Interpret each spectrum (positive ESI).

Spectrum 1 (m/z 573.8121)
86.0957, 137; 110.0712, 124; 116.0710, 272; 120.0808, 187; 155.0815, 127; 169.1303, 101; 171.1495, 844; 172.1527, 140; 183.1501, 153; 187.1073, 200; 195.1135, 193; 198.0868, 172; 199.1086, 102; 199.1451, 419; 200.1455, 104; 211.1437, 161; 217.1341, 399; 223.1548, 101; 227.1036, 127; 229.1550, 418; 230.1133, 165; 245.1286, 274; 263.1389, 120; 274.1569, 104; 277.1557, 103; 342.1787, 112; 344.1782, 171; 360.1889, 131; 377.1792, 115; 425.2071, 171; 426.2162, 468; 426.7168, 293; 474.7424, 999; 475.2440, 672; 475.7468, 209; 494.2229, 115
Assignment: Low-mass fragments fit 116.0710 C5H10NO2+, 86.0957 C5H12N+. RT 247 s.

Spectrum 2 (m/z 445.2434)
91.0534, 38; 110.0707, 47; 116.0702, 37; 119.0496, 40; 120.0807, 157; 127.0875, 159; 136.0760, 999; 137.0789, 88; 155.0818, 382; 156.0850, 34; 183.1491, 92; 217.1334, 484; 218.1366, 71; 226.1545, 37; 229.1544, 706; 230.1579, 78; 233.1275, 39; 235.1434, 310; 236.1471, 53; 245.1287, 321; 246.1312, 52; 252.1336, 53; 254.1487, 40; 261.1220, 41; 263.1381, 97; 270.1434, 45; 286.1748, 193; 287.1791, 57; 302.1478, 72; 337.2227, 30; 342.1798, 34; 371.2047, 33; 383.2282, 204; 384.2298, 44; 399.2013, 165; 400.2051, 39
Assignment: Losses from the precursor: C2H6O to 399.2013. Formula candidates: C23H33N4O5+ (score 0.09, explains 97%). RT 244 s.

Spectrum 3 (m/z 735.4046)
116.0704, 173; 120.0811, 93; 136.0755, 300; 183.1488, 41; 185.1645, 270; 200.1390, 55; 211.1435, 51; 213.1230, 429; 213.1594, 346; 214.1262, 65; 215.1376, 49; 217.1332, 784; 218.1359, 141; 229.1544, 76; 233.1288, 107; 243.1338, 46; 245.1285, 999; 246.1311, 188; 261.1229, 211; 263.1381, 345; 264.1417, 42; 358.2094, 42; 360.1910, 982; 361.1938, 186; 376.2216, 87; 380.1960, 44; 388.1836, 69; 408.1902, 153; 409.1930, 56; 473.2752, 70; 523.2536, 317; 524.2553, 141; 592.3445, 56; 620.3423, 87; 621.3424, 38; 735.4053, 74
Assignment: Tentatively CC(C)CC(N)C(=O)NC(C(=O)NC(Cc1ccc(O)cc1)C(=O)N1CCCC1C(=O)NC(Cc1ccccc1)C(=O)N1CCCC1C(=O)O)C(C)C or a related isomer (C39H54N6O8, [M+H]+). Estimated probability 0.52. RT 241 s.
Peak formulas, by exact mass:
735.4053: C39H55N6O8+ (precursor)
620.3423: C34H46N5O6+
261.1229: C14H17N2O3+
245.1285: C14H17N2O2+
233.1288: C13H17N2O2+
229.1544: C11H21N2O3+
217.1332: C13H17N2O+
213.1594: C11H21N2O2+
213.1230: C10H17N2O3+
211.1435: C11H19N2O2+
200.1390: C9H18N3O2+
185.1645: C10H21N2O+
183.1488: C10H19N2O+
136.0755: C8H10NO+
120.0811: C8H10N+
116.0704: C5H10NO2+
Ranked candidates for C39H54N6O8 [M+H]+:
CC(C)CC(N)C(=O)NC(C(=O)NC(Cc1ccc(O)cc1)C(=O)N1CCCC1C(=O)NC(Cc1ccccc1)C(=O)N1CCCC1C(=O)O)C(C)C (38%)
CCC(C)C(NC(=O)C(N)C(C)C)C(=O)NC(Cc1ccc(O)cc1)C(=O)N1CCCC1C(=O)NC(Cc1ccccc1)C(=O)N1CCCC1C(=O)O (in silico) (3%)
other (59%)

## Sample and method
Source given for the study: environmental samples
Instrument: maXis
Preparation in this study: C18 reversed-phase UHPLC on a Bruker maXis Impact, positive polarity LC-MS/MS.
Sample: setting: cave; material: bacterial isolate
Data set: Cave Bacteria Metabolic Profiling
Tags: Cave Bacteria
